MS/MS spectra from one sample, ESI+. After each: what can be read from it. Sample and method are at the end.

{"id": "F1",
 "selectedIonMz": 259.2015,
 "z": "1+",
 "peaks": [[84.0808,25.1,"C5H10N+"],[86.0966,15.4,"C5H12N+"],[101.0711,12.6,"C4H9N2O+"],[114.1280,9.7,"C7H16N+"],[130.0867,15.8,"C6H12NO2+"],[158.0926,15.6],[175.1443,27.5,"C8H19N2O2+"],[200.1285,11.7,"C10H18NO3+"],[242.1499,9.9],[259.2015,100.0,"precursor"]]}
-> Ion C13H27N2O3+, likely [M+H]+ of C13H26N2O3; structure open. Likely class: Carboxylic acids and derivatives. Retention time: 0.8 min.
Structure candidates for C13H26N2O3 [M+H]+, most likely first: 6-(dimethylamino)-2-(pentanoylamino)hexanoic acid, CCCCC(=O)NC(CCCCN(C)C)C(=O)O, p=0.09 | CC(C)CC(=O)NCCCC(NC(C)C)C(=O)O, p=0.05 | something else, p=0.86

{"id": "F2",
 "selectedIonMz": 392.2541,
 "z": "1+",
 "peaks": [[57.0703,9.2,"C4H9+"],[71.0857,15.5,"C5H11+"],[72.0890,2.7],[91.8890,2.6],[109.1012,3.6],[149.0233,100.0,"C8H5O3+"],[150.0269,11.0],[167.0339,9.9,"C8H7O4+"],[198.0764,4.9,"C9H12NO4+"],[392.2538,70.7,"precursor"]]}
-> Tentative composition C21H34N3O4+. This spectrum alone may not be enough to confirm it. Retention time: 1.0 min.
Structure candidates for C21H33N3O4 [M+H]+, most likely first: CC(C)(C)C(=O)Nc1cc(NC(=O)C(C)(C)C)c(O)c(NC(=O)C(C)(C)C)c1 (in silico), p=0.11 | something else, p=0.89

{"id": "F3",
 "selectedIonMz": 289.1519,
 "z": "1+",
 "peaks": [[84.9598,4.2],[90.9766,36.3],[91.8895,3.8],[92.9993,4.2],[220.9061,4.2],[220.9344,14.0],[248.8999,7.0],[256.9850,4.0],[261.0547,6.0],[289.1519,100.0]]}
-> Reads as inorganic or metal-containing ion. Retention time: 1.0 min.

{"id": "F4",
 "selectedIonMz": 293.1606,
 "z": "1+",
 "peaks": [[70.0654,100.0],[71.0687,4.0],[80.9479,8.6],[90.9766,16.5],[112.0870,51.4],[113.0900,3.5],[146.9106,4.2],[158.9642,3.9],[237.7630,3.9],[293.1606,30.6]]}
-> Tentative formulas, best first: C14H21N4O3+ 0.10. By mass alone: 112.0870 C5H10N3+, 70.0654 C4H8N+. Retention time: 1.0 min.

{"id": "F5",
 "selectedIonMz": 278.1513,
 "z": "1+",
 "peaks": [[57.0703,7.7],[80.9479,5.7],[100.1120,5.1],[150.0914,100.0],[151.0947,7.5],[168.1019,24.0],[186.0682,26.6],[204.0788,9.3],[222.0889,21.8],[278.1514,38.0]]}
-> Tentative formulas, best first: C12H25NO4P+ 0.22. Precursor loses C4H8 to 222.0889. By mass alone: 150.0914 C9H12NO+, 100.1120 C6H14N+, 57.0703 C4H9+. Retention time: 1.1 min.

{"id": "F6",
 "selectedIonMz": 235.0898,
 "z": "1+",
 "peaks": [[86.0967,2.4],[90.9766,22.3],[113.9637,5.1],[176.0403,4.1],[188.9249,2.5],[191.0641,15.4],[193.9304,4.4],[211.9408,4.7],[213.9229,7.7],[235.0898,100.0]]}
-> Not annotated. Retention time: 1.1 min.

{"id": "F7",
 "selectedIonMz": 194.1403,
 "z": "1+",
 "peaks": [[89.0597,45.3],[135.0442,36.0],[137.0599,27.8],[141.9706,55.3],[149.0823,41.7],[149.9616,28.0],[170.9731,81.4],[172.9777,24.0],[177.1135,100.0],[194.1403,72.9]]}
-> Precursor loses NH3 to 177.1135, C2H7N to 149.0823. By mass alone: 149.0823 C7H9N4+, 89.0597 C4H9O2+. Retention time: 1.2 min.

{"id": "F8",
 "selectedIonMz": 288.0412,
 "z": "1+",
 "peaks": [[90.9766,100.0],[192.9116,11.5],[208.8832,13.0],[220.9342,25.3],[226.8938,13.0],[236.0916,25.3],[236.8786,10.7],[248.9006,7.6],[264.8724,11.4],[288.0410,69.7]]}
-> Composition C11H11N3NaO3S+; not identified further. Another ion of the same compound would help confirm this. Much of the strong signal is not assigned to this ion. Retention time: 1.6 min.

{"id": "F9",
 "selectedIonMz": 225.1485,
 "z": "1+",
 "peaks": [[81.0699,14.4,"C6H9+"],[90.9766,100.0],[95.0855,21.0,"C7H11+"],[101.0598,18.3,"C5H9O2+"],[109.1012,9.9,"C8H13+"],[129.0548,24.0,"C6H9O3+"],[135.1171,10.5,"C10H15+"],[141.0549,10.4,"C7H9O3+"],[161.1326,12.9,"C12H17+"],[225.1485,22.0,"precursor"]]}
-> Ion C13H21O3+, likely [M+H]+ of C13H20O3; structure open. Retention time: 2.0 min.
Structure candidates for C13H20O3 [M+H]+, most likely first: Furfuryl octanoate, CCCCCCCC(=O)OCc1ccco1, p=0.15 | something else, p=0.85

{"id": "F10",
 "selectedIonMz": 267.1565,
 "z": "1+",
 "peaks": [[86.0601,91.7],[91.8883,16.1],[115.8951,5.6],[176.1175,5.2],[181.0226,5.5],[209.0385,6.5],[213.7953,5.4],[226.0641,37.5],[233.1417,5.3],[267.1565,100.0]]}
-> Tentative composition C13H24NaO4+. Another ion of the same compound would help confirm this. Much of the strong signal is not assigned to this ion. Retention time: 2.1 min.

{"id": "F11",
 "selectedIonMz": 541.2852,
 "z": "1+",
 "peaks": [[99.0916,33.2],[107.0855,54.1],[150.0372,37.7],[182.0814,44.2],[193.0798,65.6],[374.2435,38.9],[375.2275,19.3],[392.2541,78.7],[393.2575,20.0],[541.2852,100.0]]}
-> By mass alone: 107.0855 C8H11+, 99.0916 C5H11N2+. Retention time: 2.1 min.

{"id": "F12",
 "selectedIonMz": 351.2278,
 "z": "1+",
 "peaks": [[67.0544,3.0,"C5H7+"],[90.9766,3.1],[95.0492,2.5,"C6H7O+"],[109.1012,10.0,"C8H13+"],[120.0807,2.8,"C8H10N+"],[121.0649,9.6,"C8H9O+"],[182.0812,14.8,"C9H12NO3+"],[193.0979,2.9,"C10H13N2O2+"],[290.1745,2.0,"C17H24NO3+"],[351.2276,100.0,"precursor"]]}
-> Tentative composition C19H31N2O4+. Retention time: 2.3 min.

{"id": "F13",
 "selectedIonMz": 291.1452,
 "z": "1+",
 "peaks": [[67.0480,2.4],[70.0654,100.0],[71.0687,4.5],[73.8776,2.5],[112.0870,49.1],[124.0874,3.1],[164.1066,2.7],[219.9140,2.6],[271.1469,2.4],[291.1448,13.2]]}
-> Tentative formulas, best first: C14H19N4O3+ 0.76. Top candidate: [M+H]+ of C14H18N4O3. If C14H19N4O3+: peaks explained: 112.0870 C5H10N3+, 70.0654 C4H8N+. Retention time: 2.3 min.

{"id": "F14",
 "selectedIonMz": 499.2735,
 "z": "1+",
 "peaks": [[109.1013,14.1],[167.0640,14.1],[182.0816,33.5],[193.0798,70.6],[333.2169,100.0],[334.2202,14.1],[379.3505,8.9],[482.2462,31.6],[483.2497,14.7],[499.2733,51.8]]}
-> Tentative formulas, best first: C27H39N4O3S+ 0.66. If C27H39N4O3S+: assigned ions: 482.2462 C27H36N3O3S+, 333.2169 C19H29N2O3+, 193.0798 C10H13N2S+, 182.0816 C9H12NO3+, 167.0640 C8H11N2S+, 109.1013 C8H13+. Precursor loses NH3 to 482.2462. Retention time: 2.4 min.

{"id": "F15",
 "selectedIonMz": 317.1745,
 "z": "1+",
 "peaks": [[113.0823,100.0],[115.0393,19.2,"C5H7O3+"],[169.1012,22.0,"C13H13+"],[171.1172,15.8,"C13H15+"],[213.1277,15.6,"C15H17O+"],[229.1590,15.4,"C16H21O+"],[239.1433,18.1,"C17H19O+"],[257.1536,15.6,"C17H21O2+"],[283.1548,12.3],[299.1644,15.1,"C19H23O3+"]]}
-> Ion C19H25O4+, likely [M+H]+ of C19H24O4; structure open. Retention time: 2.4 min.
Structure candidates for C19H24O4 [M+H]+, most likely first: Cc1ccc2c(c1C=CC1CC(O)CC(=O)O1)C(O)CC(C)C2 (in silico), p=0.19 | something else, p=0.81

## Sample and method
Organism or sample type: Homo sapiens
MS platform: Q Exactive
Preparation in this study: Stool extracts, untargeted LC-MS/MS on a Q Exactive, positive mode, 2 µL injection; samples run in two plates with blanks and QC mixes.
Method: positive mode, Q Exactive
Material: stool
Clinical group: schizophrenia
Data set: Schizophrenia and aging study
